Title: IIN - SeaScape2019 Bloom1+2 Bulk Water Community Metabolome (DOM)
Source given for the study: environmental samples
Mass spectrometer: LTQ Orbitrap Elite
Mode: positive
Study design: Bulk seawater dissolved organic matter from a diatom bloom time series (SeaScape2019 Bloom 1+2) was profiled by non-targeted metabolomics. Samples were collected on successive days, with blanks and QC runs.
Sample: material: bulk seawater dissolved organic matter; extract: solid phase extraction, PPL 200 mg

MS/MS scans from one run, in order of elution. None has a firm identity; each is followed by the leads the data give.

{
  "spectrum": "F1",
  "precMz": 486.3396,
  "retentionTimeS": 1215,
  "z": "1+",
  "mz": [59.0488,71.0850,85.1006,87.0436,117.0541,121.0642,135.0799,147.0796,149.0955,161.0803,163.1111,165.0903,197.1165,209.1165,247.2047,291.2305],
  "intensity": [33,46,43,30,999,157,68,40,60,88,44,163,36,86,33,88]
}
Tentatively CCCCCCCCCc1ccc(OCCOCCOCCOCCOCC(=O)OC)cc1 or a related isomer (C26H44O7, [M+NH4]+).
Peak formulas, by exact mass: 291.2305 C19H31O2+ | 209.1165 C12H17O3+ | 165.0903 C10H13O2+ | 163.1111 C11H15O+ | 161.0803 C7H13O4+ | 149.0955 C10H13O+ | 147.0796 C10H11O+ | 135.0799 C9H11O+ | 121.0642 C8H9O+ | 117.0541 C5H9O3+ | 85.1006 C6H13+ | 71.0850 C5H11+
Chance of each structure for C26H44O7 [M+NH4]+: 27% CCCCCCCCCc1ccc(OCCOCCOCCOCCOCC(=O)OC)cc1 | 73% none of these

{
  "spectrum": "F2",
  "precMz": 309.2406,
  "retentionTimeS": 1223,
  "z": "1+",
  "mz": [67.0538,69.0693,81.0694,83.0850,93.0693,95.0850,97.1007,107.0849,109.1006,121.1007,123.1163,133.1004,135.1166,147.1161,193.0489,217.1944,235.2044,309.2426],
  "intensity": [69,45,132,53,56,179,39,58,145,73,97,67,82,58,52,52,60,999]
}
Tentatively the lipid MG 16:2 (C19H34O4, [M+H-H2O]+).
Peak formulas, by exact mass: 309.2426 precursor | 235.2044 C16H27O+ (C3H6O2 lost) | 217.1944 C16H25+ (C3H8O3 lost) | 147.1161 C11H15+ | 135.1166 C10H15+ | 133.1004 C10H13+ | 123.1163 C9H15+ | 121.1007 C9H13+ | 109.1006 C8H13+ | 107.0849 C8H11+ | 97.1007 C7H13+ | 95.0850 C7H11+ | 93.0693 C7H9+ | 83.0850 C6H11+ | 81.0694 C6H9+ | 69.0693 C5H9+ | 67.0538 C5H7+

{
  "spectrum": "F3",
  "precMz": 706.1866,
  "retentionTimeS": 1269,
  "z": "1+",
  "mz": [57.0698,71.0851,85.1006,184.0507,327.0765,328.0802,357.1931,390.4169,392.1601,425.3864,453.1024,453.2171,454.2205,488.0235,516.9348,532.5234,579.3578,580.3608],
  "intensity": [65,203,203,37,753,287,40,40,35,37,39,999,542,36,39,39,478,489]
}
Small ions: 85.1006 C6H13+, 71.0851 C5H11+, 57.0698 C4H9+.

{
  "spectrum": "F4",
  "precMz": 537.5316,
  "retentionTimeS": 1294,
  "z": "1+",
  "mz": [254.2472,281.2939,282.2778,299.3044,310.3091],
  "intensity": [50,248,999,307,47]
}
Tentatively N-[2-(hexadecanoylamino)ethyl]hexadecanamide, CCCCCCCCCCCCCCCC(=O)NCCNC(=O)CCCCCCCCCCCCCCC or a related isomer (C34H68N2O2, [M+H]+). Likely class: Fatty Acyls.
Peak formulas, by exact mass: 310.3091 C20H40NO+ | 299.3044 C18H39N2O+ | 282.2778 C18H36NO+ | 281.2939 C18H37N2+ | 254.2472 C16H32NO+
Chance of each structure for C34H68N2O2 [M+H]+: 57% N-[2-(hexadecanoylamino)ethyl]hexadecanamide, CCCCCCCCCCCCCCCC(=O)NCCNC(=O)CCCCCCCCCCCCCCC | 4% CCCCCCCCCCCCCCCCCC(=O)NCCNC(=O)CCCCCCCCCCCCC (in silico) | 39% none of these

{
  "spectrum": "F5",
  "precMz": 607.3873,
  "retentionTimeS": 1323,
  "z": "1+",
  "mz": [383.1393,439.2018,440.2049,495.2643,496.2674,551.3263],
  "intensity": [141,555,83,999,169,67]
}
Ion C38H56O4P+, likely [M+H]+ of C38H55O4P; structure open. Likely class: Organic phosphoric acids and derivatives.
Peak formulas, by exact mass: 551.3263 C34H48O4P+ (C4H8 lost) | 495.2643 C30H40O4P+ | 439.2018 C26H32O4P+ | 383.1393 C22H24O4P+
Chance of each structure for C38H55O4P [M+H]+: 20% CC(C)(C)c1ccc(OP(=O)(Oc2ccc(C(C)(C)C)cc2C(C)(C)C)Oc2ccc(C(C)(C)C)cc2C(C)(C)C)cc1 (in silico) | 80% none of these

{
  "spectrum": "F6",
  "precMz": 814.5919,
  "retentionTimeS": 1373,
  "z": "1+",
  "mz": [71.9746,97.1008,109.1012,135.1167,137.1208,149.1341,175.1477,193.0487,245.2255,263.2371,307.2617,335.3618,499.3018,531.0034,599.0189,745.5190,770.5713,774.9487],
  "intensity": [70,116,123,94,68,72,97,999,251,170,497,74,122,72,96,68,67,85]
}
Small ions: 135.1167 C10H15+, 109.1012 C8H13+, 97.1008 C7H13+.

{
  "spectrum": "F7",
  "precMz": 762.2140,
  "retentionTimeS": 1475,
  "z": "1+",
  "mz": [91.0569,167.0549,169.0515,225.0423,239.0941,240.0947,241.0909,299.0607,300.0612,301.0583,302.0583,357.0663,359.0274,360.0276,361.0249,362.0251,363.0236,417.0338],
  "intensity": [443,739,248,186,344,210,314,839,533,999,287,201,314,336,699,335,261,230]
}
Unknown.
